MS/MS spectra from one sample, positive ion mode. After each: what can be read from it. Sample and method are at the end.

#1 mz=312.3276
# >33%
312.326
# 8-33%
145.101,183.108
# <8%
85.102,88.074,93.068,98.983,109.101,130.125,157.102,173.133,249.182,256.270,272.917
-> Best ion formula, uncertain: C20H42NO+. A better scan would help confirm this. RT 445 s.

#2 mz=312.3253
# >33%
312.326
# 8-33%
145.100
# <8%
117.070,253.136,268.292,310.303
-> Best ion formula, uncertain: C20H42NO+. A better scan would help confirm this. RT 447 s.

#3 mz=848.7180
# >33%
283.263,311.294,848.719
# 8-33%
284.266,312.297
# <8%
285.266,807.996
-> Tentatively CCCCCCCCCCCCCCCCCC(=O)OCCOCCOCCOCCOCCOCCOCCOC(=O)CCCCCCCCCCCCCCC or a related isomer (C48H94O10, [M+NH4]+). Class: Glycerolipids. RT 449 s.
Ranked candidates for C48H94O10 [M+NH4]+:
- CCCCCCCCCCCCCCCCCC(=O)OCCOCCOCCOCCOCCOCCOCCOC(=O)CCCCCCCCCCCCCCC (0.46)
- something else (0.54)

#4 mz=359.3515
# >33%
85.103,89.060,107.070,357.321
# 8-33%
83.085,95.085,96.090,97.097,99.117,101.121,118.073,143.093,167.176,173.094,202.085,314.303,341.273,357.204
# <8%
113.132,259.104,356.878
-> Ion formula C22H47O3+; adduct and structure open. A better scan would help confirm this. RT 450 s.

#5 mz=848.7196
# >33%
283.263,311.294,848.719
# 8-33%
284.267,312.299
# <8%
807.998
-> Tentatively CCCCCCCCCCCCCCCCCC(=O)OCCOCCOCCOCCOCCOCCOCCOC(=O)CCCCCCCCCCCCCCC or a related isomer (C48H94O10, [M+NH4]+). Class: Glycerolipids. RT 450 s.
Ranked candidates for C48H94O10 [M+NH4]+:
- CCCCCCCCCCCCCCCCCC(=O)OCCOCCOCCOCCOCCOCCOCCOC(=O)CCCCCCCCCCCCCCC (0.46)
- something else (0.54)

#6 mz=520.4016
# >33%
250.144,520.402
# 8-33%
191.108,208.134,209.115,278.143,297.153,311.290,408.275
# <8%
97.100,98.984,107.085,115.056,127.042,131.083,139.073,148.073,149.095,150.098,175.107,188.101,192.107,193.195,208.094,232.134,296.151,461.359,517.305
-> Best ion formula, uncertain: C31H54NO5+. A better scan would help confirm this. RT 453 s.

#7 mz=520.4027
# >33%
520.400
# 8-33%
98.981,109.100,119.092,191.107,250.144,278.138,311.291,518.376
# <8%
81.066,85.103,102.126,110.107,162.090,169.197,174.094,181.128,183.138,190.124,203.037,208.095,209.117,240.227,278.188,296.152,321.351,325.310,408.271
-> Best ion formula, uncertain: C31H54NO5+. A better scan would help confirm this. RT 454 s.

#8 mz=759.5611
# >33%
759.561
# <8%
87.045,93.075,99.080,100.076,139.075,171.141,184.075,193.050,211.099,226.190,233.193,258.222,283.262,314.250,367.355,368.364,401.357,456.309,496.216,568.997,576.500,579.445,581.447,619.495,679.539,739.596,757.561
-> Best ion formula, uncertain: C40H80NaO11+. This ion alone may not settle the call. RT 455 s.

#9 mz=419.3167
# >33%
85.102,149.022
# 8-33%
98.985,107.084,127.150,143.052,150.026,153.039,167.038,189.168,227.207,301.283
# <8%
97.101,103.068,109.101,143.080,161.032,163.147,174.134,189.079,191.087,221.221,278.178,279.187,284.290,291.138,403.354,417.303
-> C26H43O4+; most likely C26H42O4 as [M+H]+. No structure assigned. RT 461 s.

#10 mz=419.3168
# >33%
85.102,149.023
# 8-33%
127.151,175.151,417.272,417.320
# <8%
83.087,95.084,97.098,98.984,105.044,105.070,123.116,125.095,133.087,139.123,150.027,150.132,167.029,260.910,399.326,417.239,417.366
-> C26H43O4+; most likely C26H42O4 as [M+H]+. No structure assigned. Class: Benzene and substituted derivatives. A better scan would help confirm this. RT 462 s.
Ranked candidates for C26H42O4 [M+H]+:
- Diisononyl phthalate, CC(C)CCCCCCOC(=O)c1ccccc1C(=O)OCCCCCCC(C)C (0.26)
- Octyl decyl phthalate, CCCCCCCCCCOC(=O)c1ccccc1C(=O)OCCCCCCCC (0.04)
- 2-O-butan-2-yl 1-O-tetradecyl benzene-1,2-dicarboxylate, CCCCCCCCCCCCCCOC(=O)c1ccccc1C(=O)OC(C)CC (0.04)
- something else (0.66)

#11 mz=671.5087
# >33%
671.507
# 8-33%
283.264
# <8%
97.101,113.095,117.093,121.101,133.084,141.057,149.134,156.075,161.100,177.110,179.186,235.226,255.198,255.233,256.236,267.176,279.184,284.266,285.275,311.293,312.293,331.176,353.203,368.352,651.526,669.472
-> Best ion formula, uncertain: C38H71O9+. RT 467 s.
Ranked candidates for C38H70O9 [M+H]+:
- CCCCCCCCCCCCCCCC(=O)C(O)(CO)C(=O)OC(=O)C(O)(CO)C(=O)CCCCCCCCCCCCCCC (0.14)
- something else (0.86)

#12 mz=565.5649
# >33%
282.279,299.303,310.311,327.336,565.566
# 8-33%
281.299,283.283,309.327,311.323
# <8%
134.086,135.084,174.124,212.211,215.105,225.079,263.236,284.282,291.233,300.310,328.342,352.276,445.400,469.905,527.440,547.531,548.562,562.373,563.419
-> [M+H]+ of C36H72N2O2; probably N-[2-(hexadecanoylamino)ethyl]octadecanamide, CCCCCCCCCCCCCCCCCC(=O)NCCNC(=O)CCCCCCCCCCCCCCC or a near isomer. RT 470 s.
Ranked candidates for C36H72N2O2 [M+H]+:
- N-[2-(hexadecanoylamino)ethyl]octadecanamide, CCCCCCCCCCCCCCCCCC(=O)NCCNC(=O)CCCCCCCCCCCCCCC (0.71)
- something else (0.29)

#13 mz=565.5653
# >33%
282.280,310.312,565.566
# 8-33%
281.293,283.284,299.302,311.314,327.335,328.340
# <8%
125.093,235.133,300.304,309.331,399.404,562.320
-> [M+H]+ of C36H72N2O2; probably N-[2-(hexadecanoylamino)ethyl]octadecanamide, CCCCCCCCCCCCCCCCCC(=O)NCCNC(=O)CCCCCCCCCCCCCCC or a near isomer. Class: Fatty Acyls. A better scan would help confirm this. RT 471 s.
Ranked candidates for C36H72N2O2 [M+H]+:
- N-[2-(hexadecanoylamino)ethyl]octadecanamide, CCCCCCCCCCCCCCCCCC(=O)NCCNC(=O)CCCCCCCCCCCCCCC (0.72)
- something else (0.28)

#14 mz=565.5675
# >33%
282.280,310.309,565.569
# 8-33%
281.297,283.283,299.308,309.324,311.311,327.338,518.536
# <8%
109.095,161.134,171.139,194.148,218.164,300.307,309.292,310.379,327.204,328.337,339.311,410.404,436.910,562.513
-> C36H73N2O2+; most likely C36H72N2O2 as [M+H]+. No structure assigned. RT 472 s.
Ranked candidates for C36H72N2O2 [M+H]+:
- N-[2-(hexadecanoylamino)ethyl]octadecanamide, CCCCCCCCCCCCCCCCCC(=O)NCCNC(=O)CCCCCCCCCCCCCCC (0.29)
- N-[4-(hexadecanoylamino)butyl]hexadecanamide, CCCCCCCCCCCCCCCC(=O)NCCCCNC(=O)CCCCCCCCCCCCCCC (0.16)
- something else (0.55)

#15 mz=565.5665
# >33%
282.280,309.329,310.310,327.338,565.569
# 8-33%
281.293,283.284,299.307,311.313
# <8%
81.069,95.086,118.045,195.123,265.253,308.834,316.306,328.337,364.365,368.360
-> [M+H]+ of C36H72N2O2; probably N-[2-(hexadecanoylamino)ethyl]octadecanamide, CCCCCCCCCCCCCCCCCC(=O)NCCNC(=O)CCCCCCCCCCCCCCC or a near isomer. RT 474 s.
Ranked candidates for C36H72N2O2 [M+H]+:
- N-[2-(hexadecanoylamino)ethyl]octadecanamide, CCCCCCCCCCCCCCCCCC(=O)NCCNC(=O)CCCCCCCCCCCCCCC (0.72)
- something else (0.28)

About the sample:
Source: Homo sapiens
Instrument: maXis
Material: feces (swab extract)
Extract: 90% ethanol
Method: RP C18 LC-MS/MS positive, maXis qTOF
Project: AMG 500 antibiotics 09222016
Keywords: Fecal, American Gut, antibiotic
